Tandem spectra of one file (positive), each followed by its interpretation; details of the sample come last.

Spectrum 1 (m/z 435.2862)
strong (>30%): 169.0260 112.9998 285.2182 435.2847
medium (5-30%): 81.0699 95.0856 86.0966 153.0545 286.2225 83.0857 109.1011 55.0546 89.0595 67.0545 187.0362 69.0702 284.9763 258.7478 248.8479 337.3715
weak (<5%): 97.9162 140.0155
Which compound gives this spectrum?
Small ions: 153.0545 C8H9O3+, 109.1011 C8H13+, 95.0856 C7H11+, 89.0595 C4H9O2+, 86.0966 C5H12N+, 83.0857 C6H11+, 81.0699 C6H9+, 69.0702 C5H9+, 67.0545 C5H7+, 55.0546 C4H7+. Observed at 7.9 min.

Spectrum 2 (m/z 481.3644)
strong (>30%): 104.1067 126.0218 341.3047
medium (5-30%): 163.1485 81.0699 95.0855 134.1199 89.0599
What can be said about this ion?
Small ions: 163.1485 C12H19+, 104.1067 C5H14NO+, 95.0855 C7H11+, 89.0599 C4H9O2+, 81.0699 C6H9+. Observed at 7.1 min.

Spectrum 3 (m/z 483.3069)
strong (>30%): 155.0103 [C3H8O5P+] 98.9841 [H4O4P+]
medium (5-30%): 57.0702 [C4H9+] 173.0210 [C3H10O6P+] 104.1069 89.0597 [C4H9O2+] 133.0858 [C6H13O3+] 71.0858 [C5H11+] 341.3060 [C21H41O3+] 95.0855 [C7H11+] 69.0701 [C5H9+] 97.1012 [C7H13+]
weak (<5%): 229.0472 [C6H14O7P+] 85.1014 [C6H13+] 137.1319 355.8281 302.3716
What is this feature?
Tentatively the lipid LPG O-17:1 (C23H47O8P, [M+H]+). Confidence 0.53. Observed at 7.1 min.

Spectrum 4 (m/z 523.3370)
strong (>30%): 155.0103 [C3H8O5P+] 98.9841 [H4O4P+]
medium (5-30%): 173.0208 [C3H10O6P+] 229.0474 [C6H14O7P+] 62.0603 83.0857 [C6H11+] 95.0851 [C7H11+] 81.0700 [C6H9+] 184.0739 97.1013 [C7H13+] 447.3413 109.1010 [C8H13+] 69.0700 [C5H9+]
weak (<5%): 339.0350 377.0784 301.0530 190.0954 104.1068 293.9069 77.9423 94.9290
Identity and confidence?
Ion C26H52O8P+, likely [M+H]+ of C26H51O8P; structure open. Likely class: Glycerophospholipids. Confidence 0.73. Observed at 7.7 min.

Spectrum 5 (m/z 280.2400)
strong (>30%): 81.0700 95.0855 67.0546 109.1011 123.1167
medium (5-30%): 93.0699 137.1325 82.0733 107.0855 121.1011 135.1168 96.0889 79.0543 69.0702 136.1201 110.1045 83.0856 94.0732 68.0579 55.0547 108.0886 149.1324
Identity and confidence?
Small ions: 149.1324 C11H17+, 137.1325 C10H17+, 135.1168 C10H15+, 123.1167 C9H15+, 121.1011 C9H13+, 109.1011 C8H13+, 107.0855 C8H11+, 95.0855 C7H11+, 93.0699 C7H9+, 83.0856 C6H11+, 81.0700 C6H9+, 79.0543 C6H7+, 69.0702 C5H9+, 67.0546 C5H7+, 55.0547 C4H7+. Observed at 7.5 min.

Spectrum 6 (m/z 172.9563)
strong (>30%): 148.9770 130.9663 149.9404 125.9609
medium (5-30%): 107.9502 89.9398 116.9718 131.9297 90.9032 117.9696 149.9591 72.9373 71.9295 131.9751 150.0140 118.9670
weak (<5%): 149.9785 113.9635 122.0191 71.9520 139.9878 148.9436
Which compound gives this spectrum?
Likely inorganic or metal-containing ion. Confidence 0.80. Observed at 12.0 min.

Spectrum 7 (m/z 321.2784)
strong (>30%): 81.0699 [C6H9+] 95.0855 [C7H11+] 109.1012 [C8H13+] 67.0545 [C5H7+]
medium (5-30%): 123.1170 [C9H15+] 321.2794 [C21H37O2+ precursor] 289.2512 69.0703 [C5H9+] 107.0856 [C8H11+] 93.0698 [C7H9+] 83.0857 [C6H11+] 121.1012 [C9H13+] 135.1167 [C10H15+] 279.2302 133.1012 [C10H13+] 137.1324 [C10H17+] 145.1013 [C11H13+] 161.1321 [C12H17+]
weak (<5%): 110.8547 250.8968 183.9157 55.0546
Best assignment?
Tentatively the lipid FA 20:2;O methyl ester (C21H38O3, [M+H-H2O]+). Confidence 0.83. Observed at 7.9 min.

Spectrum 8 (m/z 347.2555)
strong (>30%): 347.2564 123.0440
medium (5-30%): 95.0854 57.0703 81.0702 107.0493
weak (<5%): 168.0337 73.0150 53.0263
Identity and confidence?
Small ions: 123.0440 C7H7O2+, 107.0493 C7H7O+, 95.0854 C7H11+, 81.0702 C6H9+, 57.0703 C4H9+. Ranked ion formulas (unconfirmed): C20H36NaO3+ (74% of fragment height). Observed at 7.5 min.

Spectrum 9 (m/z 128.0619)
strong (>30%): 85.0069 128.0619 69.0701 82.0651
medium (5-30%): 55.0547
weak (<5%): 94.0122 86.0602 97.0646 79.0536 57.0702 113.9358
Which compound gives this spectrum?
No confident match or formula. Observed at 7.5 min.

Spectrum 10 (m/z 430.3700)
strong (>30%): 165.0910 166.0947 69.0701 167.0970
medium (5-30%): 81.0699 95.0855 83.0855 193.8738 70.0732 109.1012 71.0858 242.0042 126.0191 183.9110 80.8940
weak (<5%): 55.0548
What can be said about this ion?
Small ions: 126.0191 C5H4NO3+, 109.1012 C8H13+, 95.0855 C7H11+, 83.0855 C6H11+, 81.0699 C6H9+, 71.0858 C5H11+, 69.0701 C5H9+. Observed at 8.1 min.

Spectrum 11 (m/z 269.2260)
strong (>30%): 269.2260 [C20H29+ precursor]
medium (5-30%): 158.1543 171.1171 [C13H15+ (C7H14 lost)] 157.1010 [C12H13+] 185.1325 [C14H17+ (C6H12 lost)] 57.0703 [C4H9+] 71.0857 [C5H11+] 131.0859 [C10H11+] 121.1008 [C9H13+] 213.1637 [C16H21+ (C4H8 lost)] 143.0857 [C11H11+] 159.1171 [C12H15+] 81.0699 [C6H9+] 95.0856 [C7H11+]
weak (<5%): 145.1014 [C11H13+] 201.1649 93.0699 [C7H9+] 227.1811 173.9102
Annotation?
Composition C20H29+; not identified further. Confidence 1.00. Observed at 7.8 min.

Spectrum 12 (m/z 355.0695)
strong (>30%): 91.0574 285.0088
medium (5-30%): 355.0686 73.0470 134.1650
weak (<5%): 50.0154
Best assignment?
Likely siloxane background ion. Confidence 0.95. Observed at 9.8 min.

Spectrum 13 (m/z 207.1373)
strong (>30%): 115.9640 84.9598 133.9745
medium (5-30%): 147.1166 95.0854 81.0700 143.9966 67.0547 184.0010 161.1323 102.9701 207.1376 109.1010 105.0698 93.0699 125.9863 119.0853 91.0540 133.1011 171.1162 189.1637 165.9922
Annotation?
Ion formula probably C13H19O2+. Some main peaks are unassigned, so the spectrum may be mixed. Observed at 7.6 min.

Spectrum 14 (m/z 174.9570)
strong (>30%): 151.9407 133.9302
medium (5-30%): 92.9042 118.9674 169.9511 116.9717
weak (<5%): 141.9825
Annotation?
Likely inorganic or metal-containing ion. Confidence 0.80. Observed at 11.9 min.

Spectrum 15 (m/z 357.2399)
strong (>30%): 357.2402 [C21H34NaO3+ precursor]
medium (5-30%): 317.2044 340.2626 135.1167 [C10H15+] 95.0854 [C7H11+]
weak (<5%): 161.1328 [C12H17+] 81.0700 [C6H9+] 119.0853 [C9H11+] 131.0851 [C10H11+] 131.0712 [C6H11O3+] 69.0702 [C5H9+] 280.2148 152.9288 88.0679 79.9702 59.0069
Which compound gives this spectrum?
Ion formula probably C21H34NaO3+. Another ion of the same compound would help confirm this. Confidence 0.57. Observed at 7.4 min.

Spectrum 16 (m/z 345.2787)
strong (>30%): 345.2787 [C23H37O2+ precursor] 131.0853 [C10H11+] 91.0543 [C7H7+] 133.1010 [C10H13+]
medium (5-30%): 105.0700 [C8H9+] 119.0856 [C9H11+] 81.0700 [C6H9+] 57.0703 [C4H9+] 145.1013 [C11H13+] 93.0702 [C7H9+] 313.2520 [C22H33O+ (CH4O lost)] 67.0546 [C5H7+] 197.1328 147.1168 [C11H15+] 83.0857 [C6H11+] 159.1171 [C12H15+] 95.0855 [C7H11+] 69.0702 [C5H9+] 121.1013 [C9H13+] 203.1794 [C15H23+] 161.1327 [C12H17+] 117.0699 [C9H9+]
Identity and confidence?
Tentatively the lipid FA 22:4;O methyl ester (C23H38O3, [M+H-H2O]+). Confidence 0.56. Observed at 7.7 min.

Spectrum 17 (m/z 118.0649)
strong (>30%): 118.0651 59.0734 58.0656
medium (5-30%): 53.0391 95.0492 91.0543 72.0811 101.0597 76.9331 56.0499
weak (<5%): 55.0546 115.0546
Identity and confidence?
Composition C8H8N+; not identified further. Observed at 7.8 min.

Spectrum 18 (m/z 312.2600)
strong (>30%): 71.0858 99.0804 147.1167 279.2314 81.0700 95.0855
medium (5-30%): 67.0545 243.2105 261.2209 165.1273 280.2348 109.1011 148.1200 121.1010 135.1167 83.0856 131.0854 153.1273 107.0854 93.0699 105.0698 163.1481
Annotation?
Small ions: 109.1011 C8H13+, 107.0854 C8H11+, 105.0698 C8H9+, 99.0804 C6H11O+, 95.0855 C7H11+, 93.0699 C7H9+, 83.0856 C6H11+, 81.0700 C6H9+, 71.0858 C5H11+, 67.0545 C5H7+. Observed at 7.7 min.

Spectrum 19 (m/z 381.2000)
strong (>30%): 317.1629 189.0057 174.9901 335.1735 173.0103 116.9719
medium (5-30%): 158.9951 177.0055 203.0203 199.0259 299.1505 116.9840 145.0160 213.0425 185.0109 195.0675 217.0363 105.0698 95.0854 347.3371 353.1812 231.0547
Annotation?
Small ions: 105.0698 C8H9+, 95.0854 C7H11+. Observed at 7.8 min.

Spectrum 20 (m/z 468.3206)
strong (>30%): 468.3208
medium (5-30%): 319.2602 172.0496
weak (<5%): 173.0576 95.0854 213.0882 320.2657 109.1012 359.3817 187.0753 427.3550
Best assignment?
Small ions: 109.1012 C8H13+, 95.0854 C7H11+. Ranked ion formulas (unconfirmed): C24H48NNaO4P+ (82% of fragment height). Observed at 8.2 min.

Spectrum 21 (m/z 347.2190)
strong (>30%): 347.2191 [C19H32NaO4+ precursor] 329.2086 [C19H30NaO3+ (H2O lost)]
medium (5-30%): 179.9934
weak (<5%): 95.0854 [C7H11+] 155.9630 247.1375 124.1156
What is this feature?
Ion formula probably C19H32NaO4+. Confidence 0.67. Observed at 7.3 min.

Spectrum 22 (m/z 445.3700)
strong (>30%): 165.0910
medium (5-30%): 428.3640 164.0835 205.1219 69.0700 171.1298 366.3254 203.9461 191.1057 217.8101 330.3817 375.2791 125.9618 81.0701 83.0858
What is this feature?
Small ions: 83.0858 C6H11+, 81.0701 C6H9+, 69.0700 C5H9+. Ranked ion formulas (unconfirmed): C26H53O3S+ (48% of fragment height). Observed at 8.7 min.

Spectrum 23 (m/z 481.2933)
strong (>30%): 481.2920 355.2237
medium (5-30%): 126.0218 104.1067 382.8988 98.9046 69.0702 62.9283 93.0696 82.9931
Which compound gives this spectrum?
Small ions: 104.1067 C5H14NO+, 93.0696 C7H9+, 69.0702 C5H9+. Observed at 7.8 min.

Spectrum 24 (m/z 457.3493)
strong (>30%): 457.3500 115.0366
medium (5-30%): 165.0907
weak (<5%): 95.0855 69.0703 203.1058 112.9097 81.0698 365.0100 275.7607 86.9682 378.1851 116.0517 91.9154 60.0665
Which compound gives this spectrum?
Ion formula probably C26H49O6+. A better scan would help confirm this. Observed at 7.6 min.

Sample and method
Species: Homo sapiens
Mass spectrometer: Q Exactive
Study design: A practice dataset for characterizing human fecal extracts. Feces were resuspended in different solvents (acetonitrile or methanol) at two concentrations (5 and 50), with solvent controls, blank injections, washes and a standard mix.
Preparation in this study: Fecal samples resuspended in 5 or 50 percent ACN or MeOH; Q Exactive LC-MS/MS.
Sample: material: feces; extract: 50% acetonitrile
Dataset: Fecal characterization test dataset
Keywords: feces
